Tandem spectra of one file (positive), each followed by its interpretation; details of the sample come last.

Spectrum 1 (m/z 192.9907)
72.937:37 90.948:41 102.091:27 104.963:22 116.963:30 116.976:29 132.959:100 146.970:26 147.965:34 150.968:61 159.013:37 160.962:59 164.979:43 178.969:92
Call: Likely inorganic or metal-containing ion. tR 5.3 min.

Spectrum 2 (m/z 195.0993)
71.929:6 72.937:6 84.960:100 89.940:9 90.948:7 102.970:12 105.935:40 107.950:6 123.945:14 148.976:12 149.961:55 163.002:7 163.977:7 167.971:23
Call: Likely inorganic or metal-containing ion. tR 5.3 min.

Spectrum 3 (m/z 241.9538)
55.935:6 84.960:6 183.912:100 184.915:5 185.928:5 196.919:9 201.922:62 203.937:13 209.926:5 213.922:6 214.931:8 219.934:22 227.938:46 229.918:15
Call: Likely inorganic or metal-containing ion. tR 5.3 min.

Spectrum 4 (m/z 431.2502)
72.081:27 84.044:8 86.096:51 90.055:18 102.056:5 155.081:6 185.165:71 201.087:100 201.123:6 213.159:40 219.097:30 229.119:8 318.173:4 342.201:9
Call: Tentatively CCC(C)C(N)C(=O)NC(C(=O)NC(C)C(=O)NC(CCC(=O)O)C(=O)O)C(C)C or a related isomer (C19H34N4O7, [M+H]+). tR 5.3 min.
Fragment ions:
- 72.081 C4H10N+
- 84.044 C4H6NO+
- 86.096 C5H12N+
- 90.055 C3H8NO2+
- 102.056 C4H8NO2+
- 155.081 C7H11N2O2+
- 185.165 C10H21N2O+
- 201.087 C8H13N2O4+
- 201.123 C9H17N2O3+
- 213.159 C11H21N2O2+
- 219.097 C8H15N2O5+
- 229.119 C10H17N2O4+
- 342.201 C16H28N3O5+

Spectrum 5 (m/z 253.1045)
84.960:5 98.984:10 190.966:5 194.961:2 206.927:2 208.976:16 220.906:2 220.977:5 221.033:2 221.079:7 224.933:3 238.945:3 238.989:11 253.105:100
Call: Likely inorganic or metal-containing ion. tR 5.3 min.

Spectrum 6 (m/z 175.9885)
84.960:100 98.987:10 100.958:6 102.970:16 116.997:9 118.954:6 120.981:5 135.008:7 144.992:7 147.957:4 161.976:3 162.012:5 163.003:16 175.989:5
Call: Likely inorganic or metal-containing ion. tR 5.3 min.

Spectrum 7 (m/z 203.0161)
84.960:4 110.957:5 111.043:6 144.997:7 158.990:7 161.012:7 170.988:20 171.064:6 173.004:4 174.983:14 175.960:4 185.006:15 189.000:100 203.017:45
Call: Best ion formula, uncertain: C5H8NaO7+. Possibly formed in the source. tR 5.3 min.
Fragment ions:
- 158.990 C3H4NaO6+
- 185.006 C5H6NaO6+
- 189.000 C4H6NaO7+
- 203.017 precursor

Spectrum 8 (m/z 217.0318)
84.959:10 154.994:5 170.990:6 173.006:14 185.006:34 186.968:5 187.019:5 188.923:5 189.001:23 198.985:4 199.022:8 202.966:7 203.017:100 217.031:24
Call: Ion C6H10NaO7+, likely [M+Na]+ of C6H10O7; structure open. tR 5.3 min.
Structure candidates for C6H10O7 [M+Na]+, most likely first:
- 2,3,4,5-tetrahydroxy-6-oxohexanoic acid, O=CC(O)C(O)C(O)C(O)C(=O)O: 0.11
- other: 0.89
Fragment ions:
- 154.994 C4H4NaO5+
- 170.990 C4H4NaO6+
- 173.006 C4H6NaO6+
- 185.006 C5H6NaO6+
- 189.001 C4H6NaO7+
- 199.022 C6H8NaO6+
- 203.017 C5H8NaO7+
- 217.031 precursor

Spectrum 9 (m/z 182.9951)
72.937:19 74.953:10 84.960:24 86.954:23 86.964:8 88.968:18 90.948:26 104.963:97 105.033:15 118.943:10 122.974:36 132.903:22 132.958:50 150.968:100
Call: Likely inorganic or metal-containing ion. tR 5.3 min.

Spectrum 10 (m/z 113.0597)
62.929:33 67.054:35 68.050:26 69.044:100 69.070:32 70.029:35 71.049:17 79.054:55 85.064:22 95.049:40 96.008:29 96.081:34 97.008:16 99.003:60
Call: Ion C6H9O2+, likely [M+H]+ of C6H8O2; structure open. tR 5.3 min.

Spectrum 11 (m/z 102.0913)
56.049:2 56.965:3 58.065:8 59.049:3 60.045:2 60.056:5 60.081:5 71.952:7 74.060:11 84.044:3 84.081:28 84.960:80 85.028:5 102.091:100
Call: Best ion formula, uncertain: C5H12NO+. tR 5.4 min.

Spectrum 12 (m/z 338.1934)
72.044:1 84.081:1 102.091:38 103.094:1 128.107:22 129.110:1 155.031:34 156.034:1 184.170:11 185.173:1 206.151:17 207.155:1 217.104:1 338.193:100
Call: Best ion formula, uncertain: C16H29NNaO5+. tR 5.4 min.
Structure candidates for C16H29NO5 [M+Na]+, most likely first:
- COC(=O)CCC(=O)OC1CC(C)(C)N(CCO)C(C)(C)C1 (in silico): 0.12
- other: 0.88
Fragment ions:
- 102.091 C5H12NO+
- 128.107 C7H14NO+
- 155.031 C5H8NaO4+
- 184.170 C11H22NO+
- 206.151 C11H21NNaO+
- 338.193 precursor

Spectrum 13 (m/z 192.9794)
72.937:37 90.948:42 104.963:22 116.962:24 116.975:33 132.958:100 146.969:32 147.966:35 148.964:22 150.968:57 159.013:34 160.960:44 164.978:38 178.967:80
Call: Likely inorganic or metal-containing ion. tR 5.4 min.

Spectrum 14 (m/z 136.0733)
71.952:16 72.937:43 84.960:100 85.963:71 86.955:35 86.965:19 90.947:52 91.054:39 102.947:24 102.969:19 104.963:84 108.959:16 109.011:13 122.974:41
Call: Likely inorganic or metal-containing ion. tR 5.4 min.

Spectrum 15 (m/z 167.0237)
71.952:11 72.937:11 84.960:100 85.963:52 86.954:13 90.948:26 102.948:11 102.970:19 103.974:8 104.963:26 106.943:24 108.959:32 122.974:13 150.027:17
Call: Likely inorganic or metal-containing ion. tR 5.4 min.

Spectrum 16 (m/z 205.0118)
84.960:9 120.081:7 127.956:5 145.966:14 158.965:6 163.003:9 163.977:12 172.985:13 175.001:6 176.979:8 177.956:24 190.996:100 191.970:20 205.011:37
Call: Likely inorganic or metal-containing ion. tR 5.4 min.

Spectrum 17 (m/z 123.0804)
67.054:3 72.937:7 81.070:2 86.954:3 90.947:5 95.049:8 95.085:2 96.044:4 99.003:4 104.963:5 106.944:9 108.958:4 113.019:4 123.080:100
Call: Ion C8H11O+, likely [M+H]+ of C8H10O; structure open. tR 5.4 min.

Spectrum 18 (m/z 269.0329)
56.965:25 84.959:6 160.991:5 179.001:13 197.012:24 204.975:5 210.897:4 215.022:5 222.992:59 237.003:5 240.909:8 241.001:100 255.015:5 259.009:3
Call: Likely metal adduct ion. tR 5.4 min.

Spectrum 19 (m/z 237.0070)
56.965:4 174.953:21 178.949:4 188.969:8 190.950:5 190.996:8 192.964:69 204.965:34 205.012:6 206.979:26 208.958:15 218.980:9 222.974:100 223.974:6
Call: Likely inorganic or metal-containing ion. tR 5.4 min.

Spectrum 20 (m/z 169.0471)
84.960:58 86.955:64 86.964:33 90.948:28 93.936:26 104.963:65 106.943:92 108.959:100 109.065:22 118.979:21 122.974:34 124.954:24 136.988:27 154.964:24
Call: Likely inorganic or metal-containing ion. tR 5.4 min.

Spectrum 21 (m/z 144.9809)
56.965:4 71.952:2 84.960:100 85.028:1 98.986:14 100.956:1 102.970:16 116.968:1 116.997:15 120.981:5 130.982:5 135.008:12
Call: Likely inorganic or metal-containing ion. tR 5.5 min.

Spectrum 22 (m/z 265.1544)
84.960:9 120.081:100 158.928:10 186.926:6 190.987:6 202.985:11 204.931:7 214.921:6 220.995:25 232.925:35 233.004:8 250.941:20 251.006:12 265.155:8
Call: Best ion formula, uncertain: C14H21N2O3+. Much of the strong signal is not assigned to this ion. tR 5.5 min.

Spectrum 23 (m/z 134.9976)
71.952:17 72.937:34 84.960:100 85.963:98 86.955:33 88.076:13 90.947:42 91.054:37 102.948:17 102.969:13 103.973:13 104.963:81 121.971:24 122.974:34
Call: Likely inorganic or metal-containing ion. tR 5.5 min.

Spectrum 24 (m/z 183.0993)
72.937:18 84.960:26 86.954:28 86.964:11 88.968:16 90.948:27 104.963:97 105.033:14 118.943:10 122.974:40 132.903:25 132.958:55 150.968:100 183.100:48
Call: Likely inorganic or metal-containing ion. tR 5.5 min.

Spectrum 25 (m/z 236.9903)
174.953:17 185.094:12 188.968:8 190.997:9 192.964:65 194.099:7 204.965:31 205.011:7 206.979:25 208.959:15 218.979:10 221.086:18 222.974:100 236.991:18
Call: Likely inorganic or metal-containing ion. tR 5.5 min.

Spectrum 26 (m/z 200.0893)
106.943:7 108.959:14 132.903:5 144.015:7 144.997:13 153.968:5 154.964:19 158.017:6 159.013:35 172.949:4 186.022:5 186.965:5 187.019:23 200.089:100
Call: No formula scored well. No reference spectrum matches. tR 5.5 min.

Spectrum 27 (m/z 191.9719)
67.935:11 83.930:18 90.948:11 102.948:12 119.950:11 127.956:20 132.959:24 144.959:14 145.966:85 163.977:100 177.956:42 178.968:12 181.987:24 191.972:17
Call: Likely inorganic or metal-containing ion. tR 5.5 min.

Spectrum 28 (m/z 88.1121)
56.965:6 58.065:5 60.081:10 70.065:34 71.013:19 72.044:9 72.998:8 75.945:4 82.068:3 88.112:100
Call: Ion C5H14N+, likely [M+H]+ of C5H13N; structure open. tR 5.6 min.

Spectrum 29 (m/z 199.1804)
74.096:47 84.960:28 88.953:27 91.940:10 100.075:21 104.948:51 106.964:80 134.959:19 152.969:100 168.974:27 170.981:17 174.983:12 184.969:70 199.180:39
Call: Likely inorganic or metal-containing ion. tR 5.6 min.

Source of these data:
Species: Mus musculus
MS platform: Q Exactive HF
Sample metadata: material: pancreatic islets
Study: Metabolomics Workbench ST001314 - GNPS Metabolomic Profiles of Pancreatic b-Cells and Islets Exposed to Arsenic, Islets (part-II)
